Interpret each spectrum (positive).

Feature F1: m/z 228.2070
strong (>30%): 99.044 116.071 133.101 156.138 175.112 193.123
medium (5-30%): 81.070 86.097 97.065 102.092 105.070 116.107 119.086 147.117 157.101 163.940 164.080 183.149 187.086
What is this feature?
Ion formula probably C12H26N3O+. A better scan would help confirm this. It comes off at 165 s.

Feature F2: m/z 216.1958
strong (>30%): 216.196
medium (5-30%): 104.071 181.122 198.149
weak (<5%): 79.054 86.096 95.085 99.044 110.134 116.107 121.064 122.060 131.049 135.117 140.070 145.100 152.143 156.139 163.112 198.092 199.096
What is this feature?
Ion formula probably C12H26NO2+. It comes off at 167 s.

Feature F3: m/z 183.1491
strong (>30%): 113.964 156.138 [C9H18NO+]
medium (5-30%): 85.065 [C5H9O+] 90.948 100.076 [C5H10NO+] 131.974 141.959 159.969 183.149 [C10H19N2O+ precursor]
weak (<5%): 148.977
Which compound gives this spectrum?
Ion C10H19N2O+, likely [M+H]+ of C10H18N2O; structure open. A better scan would help confirm this. It comes off at 164 s.

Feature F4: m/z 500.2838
strong (>30%): 500.285 [C24H39N5NaO5+ precursor]
medium (5-30%): 86.097 [C5H12N+] 120.081 [C8H10N+] 216.123 300.169 [C15H23N3NaO2+] 482.276 [C24H37N5NaO4+]
weak (<5%): 84.081 [C5H10N+] 86.060 [C4H8NO+] 110.072 [C5H8N3+] 115.087 [C5H11N2O+] 123.117 [C9H15+] 155.082 [C7H11N2O2+] 159.066 159.091 [C10H11N2+] 187.084 [C9H12N2NaO+] 202.107 217.127 352.719 452.764 470.276 [C23H37N5NaO4+]
What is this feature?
[M+Na]+ of C24H39N5O5; a weak lead is CC(C)CC(NC(=O)C(CC(C)C)NC(=O)C(Cc1ccccc1)NC(=O)C(N)CO)C(N)=O or something close to it. Class: Polypeptides. A better scan would help confirm this. It comes off at 161 s.

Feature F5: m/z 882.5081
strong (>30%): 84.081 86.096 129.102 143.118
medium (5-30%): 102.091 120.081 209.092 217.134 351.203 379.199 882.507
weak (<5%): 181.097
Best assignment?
Fragments with one fitting formula: 120.081 C8H10N+, 86.096 C5H12N+, 84.081 C5H10N+. Possible markers: 86.096 (leucine or isoleucine immonium), 84.081 (lysine or pipecolate immonium). No formula scored well. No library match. It comes off at 173 s.

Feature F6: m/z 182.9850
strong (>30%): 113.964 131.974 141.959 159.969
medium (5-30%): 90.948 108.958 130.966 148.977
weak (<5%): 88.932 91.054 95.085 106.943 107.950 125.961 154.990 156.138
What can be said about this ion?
Likely inorganic or metal-containing ion. It comes off at 160 s.

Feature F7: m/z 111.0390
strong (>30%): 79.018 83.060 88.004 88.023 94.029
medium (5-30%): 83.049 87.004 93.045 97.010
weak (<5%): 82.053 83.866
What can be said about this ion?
No formula scored well. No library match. It comes off at 176 s.

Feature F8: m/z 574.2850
strong (>30%): 123.117 [C9H15+] 159.065 [C7H11O4+] 216.123 [C10H18NO4+] 360.165 [C16H26NO8+] 574.285 [C27H44NO12+ precursor]
medium (5-30%): 81.070 [C6H9+] 84.081 [C5H10N+] 99.044 [C5H7O2+] 102.091 [C5H12NO+] 115.039 [C5H7O3+]
weak (<5%): 86.096 145.049 176.092 242.139 [C12H20NO4+] 320.133 [C13H22NO8+] 386.182
What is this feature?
Ion formula probably C27H44NO12+. It comes off at 174 s.

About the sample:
Organism or sample type: Homo sapiens
MS platform: Q Exactive
Sample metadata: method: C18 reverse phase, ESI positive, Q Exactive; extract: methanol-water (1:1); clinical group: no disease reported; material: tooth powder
Title: phase2 1000 teeth
MassIVE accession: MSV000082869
